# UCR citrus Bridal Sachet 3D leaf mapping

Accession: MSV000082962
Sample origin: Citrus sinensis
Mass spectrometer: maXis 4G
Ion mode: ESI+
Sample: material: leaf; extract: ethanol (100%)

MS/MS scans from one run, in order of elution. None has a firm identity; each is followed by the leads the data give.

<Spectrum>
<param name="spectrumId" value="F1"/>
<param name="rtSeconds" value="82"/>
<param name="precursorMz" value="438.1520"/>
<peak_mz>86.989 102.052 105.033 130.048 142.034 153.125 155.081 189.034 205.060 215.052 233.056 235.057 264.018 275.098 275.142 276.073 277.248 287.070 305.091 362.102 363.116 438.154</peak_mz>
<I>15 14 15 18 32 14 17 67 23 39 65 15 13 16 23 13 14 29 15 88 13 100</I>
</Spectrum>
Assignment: Mass differences fit C2H5NO2 to 363.116. Formula candidates: C22H25NNaO7+ (score 0.22, explains 89%).

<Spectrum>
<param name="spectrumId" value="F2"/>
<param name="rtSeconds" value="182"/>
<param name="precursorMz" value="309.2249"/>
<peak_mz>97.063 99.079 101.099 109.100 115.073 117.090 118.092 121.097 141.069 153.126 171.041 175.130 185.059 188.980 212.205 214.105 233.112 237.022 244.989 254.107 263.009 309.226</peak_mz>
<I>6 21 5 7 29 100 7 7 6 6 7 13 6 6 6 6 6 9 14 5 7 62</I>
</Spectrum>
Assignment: Likely formula C15H32O6 ([M+H]+, ion C15H33O6+). A better scan would help confirm this.
Chance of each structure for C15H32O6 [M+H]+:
22% PPG (5), CC(O)COC(C)COC(C)COC(C)COC(C)CO
3% CC(O)COC(C)COCC(C)OCC(C)OCC(C)O
75% other
Annotated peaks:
m/z 99.079 C6H11O+
m/z 109.100 C8H13+
m/z 117.090 C6H13O2+
m/z 153.126 C10H17O+
m/z 309.226 C15H33O6+ (precursor)

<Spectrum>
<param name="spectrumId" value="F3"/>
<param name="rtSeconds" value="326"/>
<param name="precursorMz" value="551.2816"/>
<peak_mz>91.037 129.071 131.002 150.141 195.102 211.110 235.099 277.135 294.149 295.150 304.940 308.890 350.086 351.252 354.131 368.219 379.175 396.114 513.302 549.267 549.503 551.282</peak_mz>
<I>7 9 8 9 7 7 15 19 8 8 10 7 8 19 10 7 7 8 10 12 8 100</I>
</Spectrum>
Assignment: By mass alone: 91.037 C3H7O3+.
